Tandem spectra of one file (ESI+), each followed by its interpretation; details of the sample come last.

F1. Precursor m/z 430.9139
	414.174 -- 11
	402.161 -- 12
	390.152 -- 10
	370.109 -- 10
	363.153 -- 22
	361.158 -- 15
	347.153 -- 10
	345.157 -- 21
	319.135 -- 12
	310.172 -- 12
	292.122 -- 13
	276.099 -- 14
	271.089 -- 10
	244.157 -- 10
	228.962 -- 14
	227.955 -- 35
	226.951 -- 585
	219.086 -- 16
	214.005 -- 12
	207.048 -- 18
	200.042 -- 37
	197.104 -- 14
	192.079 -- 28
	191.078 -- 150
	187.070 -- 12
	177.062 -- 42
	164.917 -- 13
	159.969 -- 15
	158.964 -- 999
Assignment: Reads as salt cluster ion (C6O6F9Na4+). (p = 0.95). Retention time: 0.9 min.

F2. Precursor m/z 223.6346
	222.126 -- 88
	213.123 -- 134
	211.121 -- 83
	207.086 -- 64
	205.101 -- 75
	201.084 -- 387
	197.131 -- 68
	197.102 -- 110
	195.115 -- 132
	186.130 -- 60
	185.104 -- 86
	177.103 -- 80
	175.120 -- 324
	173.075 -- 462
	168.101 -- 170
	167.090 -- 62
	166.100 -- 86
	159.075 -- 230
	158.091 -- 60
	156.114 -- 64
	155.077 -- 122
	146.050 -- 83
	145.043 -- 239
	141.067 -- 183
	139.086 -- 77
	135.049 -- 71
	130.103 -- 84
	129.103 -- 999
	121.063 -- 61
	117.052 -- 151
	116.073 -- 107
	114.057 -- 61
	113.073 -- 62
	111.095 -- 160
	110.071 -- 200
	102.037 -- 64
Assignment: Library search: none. Formula: undetermined. Retention time: 1.0 min.

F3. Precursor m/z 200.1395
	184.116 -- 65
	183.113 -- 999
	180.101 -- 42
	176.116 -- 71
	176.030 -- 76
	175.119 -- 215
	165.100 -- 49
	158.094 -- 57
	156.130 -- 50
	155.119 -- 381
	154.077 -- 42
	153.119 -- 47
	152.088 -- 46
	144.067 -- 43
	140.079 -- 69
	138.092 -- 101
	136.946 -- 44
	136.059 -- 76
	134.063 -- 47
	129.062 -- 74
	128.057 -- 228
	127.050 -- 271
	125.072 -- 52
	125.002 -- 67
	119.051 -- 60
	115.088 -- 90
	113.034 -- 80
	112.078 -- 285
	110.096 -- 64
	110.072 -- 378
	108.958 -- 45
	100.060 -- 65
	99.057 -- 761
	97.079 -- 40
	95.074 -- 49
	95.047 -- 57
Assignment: Ion formula probably C9H18N3O2+. A better scan would help confirm this. Retention time: 1.0 min.

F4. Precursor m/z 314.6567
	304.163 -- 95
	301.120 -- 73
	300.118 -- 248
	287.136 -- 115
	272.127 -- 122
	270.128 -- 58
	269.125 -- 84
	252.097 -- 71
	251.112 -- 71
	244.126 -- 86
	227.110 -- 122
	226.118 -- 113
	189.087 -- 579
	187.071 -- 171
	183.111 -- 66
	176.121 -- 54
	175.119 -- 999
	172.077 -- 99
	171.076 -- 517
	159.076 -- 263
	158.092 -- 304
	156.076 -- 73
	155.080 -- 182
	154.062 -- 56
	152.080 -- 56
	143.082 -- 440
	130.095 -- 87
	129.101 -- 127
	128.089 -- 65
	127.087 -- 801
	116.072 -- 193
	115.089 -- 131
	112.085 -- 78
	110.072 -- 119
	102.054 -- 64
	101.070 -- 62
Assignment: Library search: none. Formula: undetermined. By mass alone: 102.054 C4H8NO2+, 101.070 C4H9N2O+. Retention time: 1.0 min.

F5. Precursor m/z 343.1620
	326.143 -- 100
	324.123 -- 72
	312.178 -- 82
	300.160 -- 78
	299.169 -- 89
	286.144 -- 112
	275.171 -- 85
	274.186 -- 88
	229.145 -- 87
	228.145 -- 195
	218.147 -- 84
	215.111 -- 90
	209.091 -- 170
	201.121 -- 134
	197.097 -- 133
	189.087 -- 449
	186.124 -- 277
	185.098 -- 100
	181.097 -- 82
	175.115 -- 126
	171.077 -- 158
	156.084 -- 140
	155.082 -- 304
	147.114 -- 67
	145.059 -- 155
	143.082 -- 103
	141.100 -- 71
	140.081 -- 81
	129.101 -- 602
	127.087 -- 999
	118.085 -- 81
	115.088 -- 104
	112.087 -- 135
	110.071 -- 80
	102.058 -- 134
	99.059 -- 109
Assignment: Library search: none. Formula: undetermined. By mass alone: 140.081 C6H10N3O+, 118.085 C5H12NO2+, 110.071 C5H8N3+. Retention time: 1.1 min.

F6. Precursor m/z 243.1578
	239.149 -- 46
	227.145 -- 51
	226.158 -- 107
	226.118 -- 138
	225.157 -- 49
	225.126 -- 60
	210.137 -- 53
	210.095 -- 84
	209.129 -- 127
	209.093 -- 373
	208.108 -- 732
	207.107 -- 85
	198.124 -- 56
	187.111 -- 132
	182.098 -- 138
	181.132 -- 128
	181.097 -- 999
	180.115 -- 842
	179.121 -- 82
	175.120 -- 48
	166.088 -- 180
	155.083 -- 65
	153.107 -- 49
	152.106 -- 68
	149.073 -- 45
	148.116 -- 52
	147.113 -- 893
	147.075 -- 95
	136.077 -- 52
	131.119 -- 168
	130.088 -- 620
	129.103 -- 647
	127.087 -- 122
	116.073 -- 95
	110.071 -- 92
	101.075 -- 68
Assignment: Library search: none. Formula: undetermined. By mass alone: 110.071 C5H8N3+. Retention time: 1.1 min.

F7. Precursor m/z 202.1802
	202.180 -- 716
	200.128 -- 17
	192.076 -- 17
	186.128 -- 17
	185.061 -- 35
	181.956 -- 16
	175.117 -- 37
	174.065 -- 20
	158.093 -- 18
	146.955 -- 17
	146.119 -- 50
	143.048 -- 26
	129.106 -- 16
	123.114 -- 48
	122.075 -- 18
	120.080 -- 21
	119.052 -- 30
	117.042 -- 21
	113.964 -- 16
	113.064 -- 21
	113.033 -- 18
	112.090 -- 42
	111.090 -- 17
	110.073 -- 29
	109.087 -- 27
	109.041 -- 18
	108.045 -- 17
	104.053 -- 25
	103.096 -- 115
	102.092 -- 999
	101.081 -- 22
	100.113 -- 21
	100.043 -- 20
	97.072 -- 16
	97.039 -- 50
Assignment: Tentatively 4-Hydroxy-1-(2-hydroxyethyl)-2,2,6,6-tetramethylpiperidine, CC1(C)CC(O)CC(C)(C)N1CCO (C11H23NO2, [M+H]+). Class: Piperidines. A better scan would help confirm this. (p = 0.57). Retention time: 1.1 min.
Ranked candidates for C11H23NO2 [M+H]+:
4-Hydroxy-1-(2-hydroxyethyl)-2,2,6,6-tetramethylpiperidine, CC1(C)CC(O)CC(C)(C)N1CCO: 57%
1-(2-hydroxyethyl)-2,2,5,6-tetramethylpiperidin-4-ol, CC1C(O)CC(C)(C)N(CCO)C1C: 4%
1-hydroxy-2,2,6-trimethyl-6-propylpiperidin-4-ol, CCCC1(C)CC(O)CC(C)(C)N1O: 3%
other: 36%
Assigned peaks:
202.180 C11H24NO2+ (precursor)
102.092 C5H12NO+

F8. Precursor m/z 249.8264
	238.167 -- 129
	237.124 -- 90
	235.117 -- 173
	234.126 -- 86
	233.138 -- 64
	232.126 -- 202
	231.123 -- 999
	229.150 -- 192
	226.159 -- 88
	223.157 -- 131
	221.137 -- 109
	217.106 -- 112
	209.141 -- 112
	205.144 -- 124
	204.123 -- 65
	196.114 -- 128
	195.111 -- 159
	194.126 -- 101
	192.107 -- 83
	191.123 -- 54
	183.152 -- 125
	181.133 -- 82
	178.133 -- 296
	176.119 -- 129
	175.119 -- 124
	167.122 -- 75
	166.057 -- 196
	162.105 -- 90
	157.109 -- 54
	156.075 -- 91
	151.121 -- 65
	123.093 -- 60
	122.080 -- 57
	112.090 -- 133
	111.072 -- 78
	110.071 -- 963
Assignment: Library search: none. Formula: undetermined. Retention time: 1.3 min.

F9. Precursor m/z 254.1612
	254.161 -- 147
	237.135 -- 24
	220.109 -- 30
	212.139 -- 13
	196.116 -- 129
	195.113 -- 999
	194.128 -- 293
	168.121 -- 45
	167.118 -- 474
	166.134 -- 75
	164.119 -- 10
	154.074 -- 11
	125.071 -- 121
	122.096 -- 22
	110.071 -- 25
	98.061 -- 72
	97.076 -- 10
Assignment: Tentatively Verpacamide A, NC(N)=NCCCC1NC(=O)C2CCCN2C1=O or a related isomer (C11H19N5O2, [M+H]+). (p = 0.59). Retention time: 1.6 min.
Ranked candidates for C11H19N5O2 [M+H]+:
Verpacamide A, NC(N)=NCCCC1NC(=O)C2CCCN2C1=O: 59%
other: 41%
Assigned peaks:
254.161 C11H20N5O2+ (precursor)
195.113 C10H15N2O2+ (CH5N3 lost)
194.128 C10H16N3O+ (CH4N2O lost)
167.118 C9H15N2O+ (C2H5N3O lost)
166.134 C9H16N3+ (C2H4N2O2 lost)
125.071 C6H9N2O+
98.061 C5H8NO+

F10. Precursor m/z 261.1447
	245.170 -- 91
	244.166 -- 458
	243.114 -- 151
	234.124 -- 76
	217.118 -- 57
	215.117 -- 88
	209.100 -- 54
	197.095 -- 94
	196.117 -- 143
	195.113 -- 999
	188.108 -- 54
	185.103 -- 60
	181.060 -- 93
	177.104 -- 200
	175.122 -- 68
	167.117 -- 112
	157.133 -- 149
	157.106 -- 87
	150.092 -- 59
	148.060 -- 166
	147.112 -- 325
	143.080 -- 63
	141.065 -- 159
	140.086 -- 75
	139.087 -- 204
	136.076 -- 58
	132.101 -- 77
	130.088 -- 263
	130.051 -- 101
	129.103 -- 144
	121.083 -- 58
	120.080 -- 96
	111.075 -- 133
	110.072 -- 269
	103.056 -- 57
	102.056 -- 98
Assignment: Ion formula probably C11H21N2O5+. The call may need more than this one scan. (p = 0.59). Retention time: 1.6 min.
Assigned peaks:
217.118 C9H17N2O4+ (C2H4O lost)
195.113 C10H15N2O2+ (CH6O3 lost)
181.060 C8H9N2O3+ (C3H12O2 lost)
167.117 C9H15N2O+ (C2H6O4 lost)
157.133 C8H17N2O+
150.092 C9H12NO+
148.060 C5H10NO4+
147.112 C6H15N2O2+
139.087 C7H11N2O+
136.076 C8H10NO+
130.051 C5H8NO3+
129.103 C6H13N2O+
120.080 C8H10N+

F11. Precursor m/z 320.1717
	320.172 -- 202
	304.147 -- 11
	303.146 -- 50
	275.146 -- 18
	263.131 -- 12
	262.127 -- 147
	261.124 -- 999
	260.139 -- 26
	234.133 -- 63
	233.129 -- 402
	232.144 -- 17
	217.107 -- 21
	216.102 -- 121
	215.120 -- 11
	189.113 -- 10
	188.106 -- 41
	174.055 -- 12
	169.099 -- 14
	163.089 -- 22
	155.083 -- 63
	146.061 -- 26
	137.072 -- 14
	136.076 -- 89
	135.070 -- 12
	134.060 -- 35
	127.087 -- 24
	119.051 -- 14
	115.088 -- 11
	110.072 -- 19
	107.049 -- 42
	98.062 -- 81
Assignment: Tentatively N=C(N)NCCCC1NC(=O)C(Cc2ccc(O)cc2)NC1=O or a related isomer (C15H21N5O3, [M+H]+). (p = 0.67). Retention time: 1.7 min.
Ranked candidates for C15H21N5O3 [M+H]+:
N=C(N)NCCCC1NC(=O)C(Cc2ccc(O)cc2)NC1=O: 67%
other: 33%
Assigned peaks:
320.172 C15H22N5O3+ (precursor)
303.146 C15H19N4O3+ (NH3 lost)
261.124 C14H17N2O3+ (CH5N3 lost)
233.129 C13H17N2O2+ (C2H5N3O lost)
216.102 C13H14NO2+
136.076 C8H10NO+
107.049 C7H7O+

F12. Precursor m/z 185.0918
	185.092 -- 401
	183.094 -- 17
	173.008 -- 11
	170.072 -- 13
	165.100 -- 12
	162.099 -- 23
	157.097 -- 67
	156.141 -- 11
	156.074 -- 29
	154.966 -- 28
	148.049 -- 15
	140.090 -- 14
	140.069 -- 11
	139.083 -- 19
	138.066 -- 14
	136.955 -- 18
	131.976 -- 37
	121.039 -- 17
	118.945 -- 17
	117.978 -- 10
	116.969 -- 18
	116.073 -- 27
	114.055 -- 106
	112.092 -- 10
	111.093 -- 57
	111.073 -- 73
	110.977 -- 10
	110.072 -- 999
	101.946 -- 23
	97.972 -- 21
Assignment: Ion formula probably C8H13N2O3+. A better scan would help confirm this. Retention time: 1.7 min.

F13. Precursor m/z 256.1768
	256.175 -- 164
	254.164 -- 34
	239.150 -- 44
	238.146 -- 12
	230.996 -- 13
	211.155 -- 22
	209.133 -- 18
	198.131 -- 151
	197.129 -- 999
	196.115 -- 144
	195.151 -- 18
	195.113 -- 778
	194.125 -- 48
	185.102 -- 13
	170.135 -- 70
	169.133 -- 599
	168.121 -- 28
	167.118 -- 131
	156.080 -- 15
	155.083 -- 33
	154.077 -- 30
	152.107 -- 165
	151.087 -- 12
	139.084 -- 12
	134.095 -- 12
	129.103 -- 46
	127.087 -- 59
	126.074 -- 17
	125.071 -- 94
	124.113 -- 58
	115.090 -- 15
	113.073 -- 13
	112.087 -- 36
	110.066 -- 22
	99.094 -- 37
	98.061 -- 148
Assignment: Ion formula probably C11H22N5O2+. (p = 0.67). Retention time: 1.7 min.
Ranked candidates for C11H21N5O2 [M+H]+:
CC(C)C1NC(=O)C(CCCNC(=N)N)NC1=O (in silico): 16%
other: 84%
Assigned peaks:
256.175 C11H22N5O2+ (precursor)
239.150 C11H19N4O2+ (NH3 lost)
197.129 C10H17N2O2+ (CH5N3 lost)
195.113 C10H15N2O2+ (CH7N3 lost)
169.133 C9H17N2O+ (C2H5N3O lost)
167.118 C9H15N2O+ (C2H7N3O lost)
152.107 C9H14NO+
129.103 C6H13N2O+
127.087 C6H11N2O+
125.071 C6H9N2O+
124.113 C8H14N+

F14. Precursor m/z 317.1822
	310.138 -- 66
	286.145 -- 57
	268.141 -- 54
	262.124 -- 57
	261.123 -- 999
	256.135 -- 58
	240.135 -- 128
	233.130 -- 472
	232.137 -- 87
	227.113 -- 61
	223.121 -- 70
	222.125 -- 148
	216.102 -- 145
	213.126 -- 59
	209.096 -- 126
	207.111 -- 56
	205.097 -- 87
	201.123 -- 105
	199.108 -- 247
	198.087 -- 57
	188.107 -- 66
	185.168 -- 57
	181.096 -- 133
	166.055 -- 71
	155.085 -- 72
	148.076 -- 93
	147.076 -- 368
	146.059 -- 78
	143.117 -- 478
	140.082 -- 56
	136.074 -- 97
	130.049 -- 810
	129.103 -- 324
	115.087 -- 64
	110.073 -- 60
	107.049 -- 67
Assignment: C13H25N4O5+; most likely C13H24N4O5 as [M+H]+. No structure assigned. (p = 0.74). Retention time: 1.8 min.
Assigned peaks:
240.135 C11H18N3O3+ (C2H7NO2 lost)
227.113 C9H15N4O3+ (C4H10O2 lost)
222.125 C11H16N3O2+ (C2H9NO3 lost)
216.102 C11H12N4O+•
205.097 C11H13N2O2+
201.123 C9H17N2O3+
199.108 C9H15N2O3+
198.087 C8H12N3O3+
188.107 C12H14NO+
181.096 C9H13N2O2+
148.076 C9H10NO+
147.076 C5H11N2O3+
143.117 C7H15N2O+
140.082 C6H10N3O+
130.049 C5H8NO3+
129.103 C6H13N2O+
115.087 C5H11N2O+
107.049 C7H7O+

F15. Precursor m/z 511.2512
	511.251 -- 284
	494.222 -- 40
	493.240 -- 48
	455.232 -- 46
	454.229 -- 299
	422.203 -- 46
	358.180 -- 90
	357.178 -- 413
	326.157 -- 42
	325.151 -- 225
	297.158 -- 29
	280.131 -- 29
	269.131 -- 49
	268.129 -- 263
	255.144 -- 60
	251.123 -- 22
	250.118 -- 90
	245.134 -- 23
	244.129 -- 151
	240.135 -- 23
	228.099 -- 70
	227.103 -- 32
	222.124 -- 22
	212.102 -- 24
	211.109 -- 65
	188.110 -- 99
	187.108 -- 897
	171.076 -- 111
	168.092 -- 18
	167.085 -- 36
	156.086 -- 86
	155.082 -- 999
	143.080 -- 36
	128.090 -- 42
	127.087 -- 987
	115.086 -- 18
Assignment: Tentatively CC(NC(=O)C1CCCN1C(=O)CNC(=O)C1CC(O)CN1C(=O)C1CCCN1C(=O)CN)C(=O)O or a related isomer (C22H34N6O8, [M+H]+). (p = 0.57). Retention time: 1.8 min.
Ranked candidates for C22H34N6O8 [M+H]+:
CC(NC(=O)C1CCCN1C(=O)CNC(=O)C1CC(O)CN1C(=O)C1CCCN1C(=O)CN)C(=O)O: 57%
other: 43%
Assigned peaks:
511.251 C22H35N6O8+ (precursor)
493.240 C22H33N6O7+ (H2O lost)
454.229 C20H32N5O7+ (C2H3NO lost)
422.203 C19H28N5O6+ (C3H7NO2 lost)
357.178 C15H25N4O6+
325.151 C14H21N4O5+
268.129 C12H18N3O4+
244.129 C10H18N3O4+
211.109 C10H15N2O3+
187.108 C8H15N2O3+
171.076 C7H11N2O3+
155.082 C7H11N2O2+
127.087 C6H11N2O+

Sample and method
Organism or sample type: Staphylococcus aureus
Acquired on: maXis
Sample: treatment: monoculture; method: C18 reversed phase, maXis Q-TOF, ESI positive; medium: BHI with XAD16; strain: JE2; material: culture XAD16 extract; extract: methanol-water (4:1); setting: anaerobic
Data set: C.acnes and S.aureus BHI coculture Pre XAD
